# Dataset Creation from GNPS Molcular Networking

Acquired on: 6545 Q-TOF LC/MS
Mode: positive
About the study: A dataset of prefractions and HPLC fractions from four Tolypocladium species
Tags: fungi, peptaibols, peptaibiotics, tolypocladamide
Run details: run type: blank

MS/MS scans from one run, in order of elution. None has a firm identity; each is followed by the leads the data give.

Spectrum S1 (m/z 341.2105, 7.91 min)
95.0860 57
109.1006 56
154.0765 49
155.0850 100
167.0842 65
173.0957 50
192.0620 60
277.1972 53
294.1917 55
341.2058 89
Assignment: Fragments with one fitting formula: 155.0850 C12H11+, 109.1006 C8H13+, 95.0860 C7H11+. No formula scored well. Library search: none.

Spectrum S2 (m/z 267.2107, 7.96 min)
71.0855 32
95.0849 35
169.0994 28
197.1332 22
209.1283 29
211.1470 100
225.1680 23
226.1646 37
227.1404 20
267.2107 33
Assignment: Ion formula probably C20H27+.
Annotated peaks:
267.2107: precursor
211.1470: C16H19+
197.1332: C15H17+
95.0849: C7H11+
71.0855: C5H11+
Ranked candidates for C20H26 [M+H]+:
C=Cc1c(C=C(C)C2CC2)c(C)cc2c1C(C)CCC2, p=11%
C=Cc1c(C=C(C)C2CC2)c(C)cc2c1CCCC2C, p=7%
C=Cc1cc2c(c(C)c1C=C(CCC)C1CC1)CCC2, p=3%
not listed, p=79%

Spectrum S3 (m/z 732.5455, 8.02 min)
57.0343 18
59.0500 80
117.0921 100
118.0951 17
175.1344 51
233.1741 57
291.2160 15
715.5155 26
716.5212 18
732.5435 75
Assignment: The ion is C36H78NO13+. Likely class: Organooxygen compounds.
Annotated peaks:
732.5435: precursor
715.5155: C36H75O13+
291.2160: C15H31O5+
233.1741: C12H25O4+
175.1344: C12H17N+•
59.0500: C3H7O+
57.0343: C3H5O+

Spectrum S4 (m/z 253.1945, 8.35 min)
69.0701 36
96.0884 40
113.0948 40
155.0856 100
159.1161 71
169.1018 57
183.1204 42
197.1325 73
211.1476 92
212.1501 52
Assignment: The ion is C19H25+. This scan alone may not settle the call.
Annotated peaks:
211.1476: C16H19+
197.1325: C15H17+
169.1018: C13H13+
159.1161: C12H15+
155.0856: C12H11+
69.0701: C5H9+

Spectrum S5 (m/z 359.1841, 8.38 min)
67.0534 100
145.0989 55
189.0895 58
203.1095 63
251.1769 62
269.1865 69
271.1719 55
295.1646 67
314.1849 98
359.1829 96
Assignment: Ion formula probably C21H27O5+. This scan alone may not settle the call.

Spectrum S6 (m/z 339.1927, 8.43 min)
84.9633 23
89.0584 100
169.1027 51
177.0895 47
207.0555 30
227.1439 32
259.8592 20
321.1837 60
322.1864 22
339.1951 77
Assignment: The ion is C20H28NaO3+. This scan alone may not settle the call.

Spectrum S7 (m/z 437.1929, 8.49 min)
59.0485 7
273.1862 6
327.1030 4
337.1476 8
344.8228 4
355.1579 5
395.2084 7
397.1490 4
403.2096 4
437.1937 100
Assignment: Ion formula probably C24H30NaO6+. This scan alone may not settle the call.

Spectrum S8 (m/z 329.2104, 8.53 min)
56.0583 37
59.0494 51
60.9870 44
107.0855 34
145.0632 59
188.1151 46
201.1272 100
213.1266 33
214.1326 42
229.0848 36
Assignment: The ion is C21H29O3+.

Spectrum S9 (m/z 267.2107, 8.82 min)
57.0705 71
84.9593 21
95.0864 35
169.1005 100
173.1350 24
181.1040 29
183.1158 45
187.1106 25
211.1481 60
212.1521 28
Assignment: Ion formula probably C20H27+.
Annotated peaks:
211.1481: C16H19+
183.1158: C14H15+
169.1005: C13H13+
95.0864: C7H11+
57.0705: C4H9+

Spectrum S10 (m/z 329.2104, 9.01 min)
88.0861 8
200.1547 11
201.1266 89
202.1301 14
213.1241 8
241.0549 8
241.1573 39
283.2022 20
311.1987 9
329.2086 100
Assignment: Ion C21H29O3+, likely [M+H]+ of C21H28O3; structure open.
Annotated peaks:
329.2086: precursor
311.1987: C21H27O2+
241.1573: C17H21O+
201.1266: C14H17O+
200.1547: C15H20+•
Ranked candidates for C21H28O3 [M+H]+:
CCC1(C(=O)O)CCCC2(C)c3ccc(C(C)C)cc3C(=O)CC12, p=38%
Cc1c(C(C)C)ccc2c1C(=O)CC1C(C)(C(=O)O)CCCC21C, p=9%
not listed, p=53%

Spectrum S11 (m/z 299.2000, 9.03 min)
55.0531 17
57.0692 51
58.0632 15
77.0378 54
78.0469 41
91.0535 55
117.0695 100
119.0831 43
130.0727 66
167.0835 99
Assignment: Ion formula probably C20H27O2+.
Annotated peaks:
117.0695: C9H9+
91.0535: C7H7+
78.0469: C6H6+•
77.0378: C6H5+
57.0692: C4H9+

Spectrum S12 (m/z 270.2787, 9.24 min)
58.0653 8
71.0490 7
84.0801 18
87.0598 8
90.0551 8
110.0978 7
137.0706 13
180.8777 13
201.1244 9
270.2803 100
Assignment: Ion formula probably C17H36NO+.

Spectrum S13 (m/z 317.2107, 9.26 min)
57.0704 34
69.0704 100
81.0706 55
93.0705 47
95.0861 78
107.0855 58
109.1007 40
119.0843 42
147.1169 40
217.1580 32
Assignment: Ion C20H29O3+, likely [M+H]+ of C20H28O3; structure open.
Annotated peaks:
217.1580: C15H21O+
147.1169: C11H15+
119.0843: C9H11+
109.1007: C8H13+
107.0855: C8H11+
95.0861: C7H11+
93.0705: C7H9+
81.0706: C6H9+
69.0704: C5H9+
57.0704: C4H9+

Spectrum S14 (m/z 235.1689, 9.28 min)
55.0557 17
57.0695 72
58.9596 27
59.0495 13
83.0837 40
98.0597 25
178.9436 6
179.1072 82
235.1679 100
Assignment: Tentatively 3,5-Ditert-butyl-4-hydroxybenzaldehyde, CC(C)(C)c1cc(C=O)cc(C(C)(C)C)c1O (C15H22O2, [M+H]+).
Annotated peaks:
235.1679: precursor
179.1072: C11H15O2+
59.0495: C3H7O+
57.0695: C4H9+
Ranked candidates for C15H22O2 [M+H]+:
3,5-Ditert-butyl-4-hydroxybenzaldehyde, CC(C)(C)c1cc(C=O)cc(C(C)(C)C)c1O, p=56%
3,5-Di-tert-butylsalicylaldehyde, CC(C)(C)c1cc(C=O)c(O)c(C(C)(C)C)c1, p=11%
not listed, p=33%

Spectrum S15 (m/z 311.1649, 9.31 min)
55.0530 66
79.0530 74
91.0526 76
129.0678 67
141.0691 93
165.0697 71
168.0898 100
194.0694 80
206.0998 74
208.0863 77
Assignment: Fragments with one fitting formula: 141.0691 C11H9+. No formula scored well. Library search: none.

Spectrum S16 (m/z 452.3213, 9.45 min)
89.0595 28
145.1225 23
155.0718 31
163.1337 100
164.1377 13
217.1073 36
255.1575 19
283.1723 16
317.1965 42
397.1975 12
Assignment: The ion is C22H46NO8+. This scan alone may not settle the call.

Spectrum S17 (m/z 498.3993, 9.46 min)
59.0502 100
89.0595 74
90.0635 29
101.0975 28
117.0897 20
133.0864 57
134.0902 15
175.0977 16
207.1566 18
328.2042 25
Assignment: Ion formula probably C25H56NO8+.

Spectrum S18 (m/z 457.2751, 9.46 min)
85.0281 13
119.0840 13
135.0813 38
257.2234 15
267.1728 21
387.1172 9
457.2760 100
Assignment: Likely Bis[2-(2-butoxyethoxy)ethyl] hexandioate, CCCCOCCOCCOC(=O)CCCCC(=O)OCCOCCOCCCC (C22H42O8, [M+Na]+). Another ion of the same compound would help confirm this.
Annotated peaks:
457.2760: precursor
135.0813: C9H11O+
85.0281: C4H5O2+

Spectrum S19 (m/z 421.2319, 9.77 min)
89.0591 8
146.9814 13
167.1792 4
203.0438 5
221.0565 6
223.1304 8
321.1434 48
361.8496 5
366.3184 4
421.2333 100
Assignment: Tentatively Tri(butoxyethyl)phosphate, CCCCOCCOP(=O)(OCCOCCCC)OCCOCCCC (C18H39O7P, [M+Na]+). Likely class: Organic phosphoric acids and derivatives. This scan alone may not settle the call.
Annotated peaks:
421.2333: precursor
321.1434: C12H27NaO6P+
203.0438: C6H13NaO4P+
167.1792: C12H23+
146.9814: C2H5NaO4P+
89.0591: C4H9O2+
Ranked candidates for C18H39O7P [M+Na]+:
Tri(butoxyethyl)phosphate, CCCCOCCOP(=O)(OCCOCCCC)OCCOCCCC, p=73%
tris[1-(2-methylpropoxy)ethyl] phosphate, CC(C)COC(C)OP(=O)(OC(C)OCC(C)C)OC(C)OCC(C)C, p=4%
not listed, p=23%

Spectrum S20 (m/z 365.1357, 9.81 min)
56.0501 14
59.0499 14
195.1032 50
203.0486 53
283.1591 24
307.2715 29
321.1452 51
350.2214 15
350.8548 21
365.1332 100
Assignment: Ion formula probably C20H22NaO5+. This scan alone may not settle the call.

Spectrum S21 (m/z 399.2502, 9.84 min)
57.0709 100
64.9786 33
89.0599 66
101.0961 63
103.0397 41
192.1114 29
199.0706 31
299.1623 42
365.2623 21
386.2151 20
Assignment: The ion is C18H40O7P+. Likely class: Organic phosphoric acids and derivatives.
Annotated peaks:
299.1623: C12H28O6P+
103.0397: C4H7O3+
101.0961: C6H13O+
89.0599: C4H9O2+

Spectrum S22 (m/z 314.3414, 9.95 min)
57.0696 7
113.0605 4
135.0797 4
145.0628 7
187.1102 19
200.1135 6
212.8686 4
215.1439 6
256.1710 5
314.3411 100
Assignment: The ion is C20H44NO+. This scan alone may not settle the call.

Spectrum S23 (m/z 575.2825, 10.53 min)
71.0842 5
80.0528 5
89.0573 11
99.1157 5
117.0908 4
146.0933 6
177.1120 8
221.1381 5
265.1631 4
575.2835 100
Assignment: Fragments with one fitting formula: 99.1157 C7H15+. No formula scored well. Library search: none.

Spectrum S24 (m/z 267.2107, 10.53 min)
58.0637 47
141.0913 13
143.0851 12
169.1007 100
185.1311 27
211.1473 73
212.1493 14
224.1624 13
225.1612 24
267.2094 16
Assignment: Ion formula probably C20H27+.
Annotated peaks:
267.2094: precursor
211.1473: C16H19+
185.1311: C14H17+
169.1007: C13H13+
143.0851: C11H11+

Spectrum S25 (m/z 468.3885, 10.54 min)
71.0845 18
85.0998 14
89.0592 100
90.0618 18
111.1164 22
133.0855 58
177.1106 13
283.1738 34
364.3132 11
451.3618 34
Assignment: [M+NH4]+ of C24H50O7; a weak lead is Hexaethylene glycol monododecyl ether, CCCCCCCCCCCCOCCOCCOCCOCCOCCOCCO or something close to it. Likely class: Organooxygen compounds.
Annotated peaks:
451.3618: C24H51O7+
283.1738: C12H27O7+
111.1164: C8H15+
71.0845: C5H11+
Ranked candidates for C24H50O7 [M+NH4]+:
Hexaethylene glycol monododecyl ether, CCCCCCCCCCCCOCCOCCOCCOCCOCCOCCO, p=62%
not listed, p=38%

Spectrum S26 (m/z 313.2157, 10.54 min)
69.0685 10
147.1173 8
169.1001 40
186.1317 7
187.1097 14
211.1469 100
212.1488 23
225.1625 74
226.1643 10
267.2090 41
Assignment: Ion C21H29O2+, likely [M+H]+ of C21H28O2; structure open.
Annotated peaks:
267.2090: C20H27+
225.1625: C17H21+
211.1469: C16H19+
169.1001: C13H13+
147.1173: C11H15+

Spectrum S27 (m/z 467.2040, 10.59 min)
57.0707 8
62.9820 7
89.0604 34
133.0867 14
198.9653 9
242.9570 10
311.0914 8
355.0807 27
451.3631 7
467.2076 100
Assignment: Fragments with one fitting formula: 133.0867 C6H13O3+, 89.0604 C4H9O2+, 57.0707 C4H9+. No formula scored well. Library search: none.

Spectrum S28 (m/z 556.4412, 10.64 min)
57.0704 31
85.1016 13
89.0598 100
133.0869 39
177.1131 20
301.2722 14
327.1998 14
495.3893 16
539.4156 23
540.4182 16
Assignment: [M+NH4]+ of C28H58O9; a weak lead is Octaethylene glycol monododecyl ether, CCCCCCCCCCCCOCCOCCOCCOCCOCCOCCOCCOCCO or something close to it.
Annotated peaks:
539.4156: C28H59O9+
495.3893: C26H55O8+
327.1998: C14H31O8+
301.2722: C18H37O3+
89.0598: C4H9O2+
85.1016: C6H13+
57.0704: C4H9+
Ranked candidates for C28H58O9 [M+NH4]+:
Octaethylene glycol monododecyl ether, CCCCCCCCCCCCOCCOCCOCCOCCOCCOCCOCCOCCO, p=43%
not listed, p=57%

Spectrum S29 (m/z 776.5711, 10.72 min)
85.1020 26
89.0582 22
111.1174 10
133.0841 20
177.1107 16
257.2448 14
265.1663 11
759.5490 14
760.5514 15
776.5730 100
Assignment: Ion formula probably C38H82NO14+. This scan alone may not settle the call.

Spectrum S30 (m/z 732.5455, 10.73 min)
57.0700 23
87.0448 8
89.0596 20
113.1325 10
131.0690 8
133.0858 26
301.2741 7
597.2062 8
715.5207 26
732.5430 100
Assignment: Ion C36H78NO13+, likely [M+NH4]+ of C36H74O13; structure open. Likely class: Organooxygen compounds.
Annotated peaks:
732.5430: precursor
715.5207: C36H75O13+
301.2741: C18H37O3+
133.0858: C6H13O3+
113.1325: C8H17+
89.0596: C4H9O2+
87.0448: C4H7O2+
57.0700: C4H9+
Ranked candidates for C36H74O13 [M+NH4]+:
CCCCCCCCCCCCOCCOCCOCCOCCOCCOCCOCCOCCOCCOCCOCCOCCO, p=45%
CCCCCCCOCCOCCOCCOCCOCCOCCOCCOCCOCCOCCOCCOCCOCCCCC, p=5%
CCCCCCCCOCCOCCOCCOCCOCCOCCOCCOCCOCCOCCOCCOCCOCCCC, p=5%
CCCCCCOCCOCCOCCOCCOCCOCCOCCOCCOCCOCCOCCOCCOCCCCCC, p=4%
not listed, p=41%
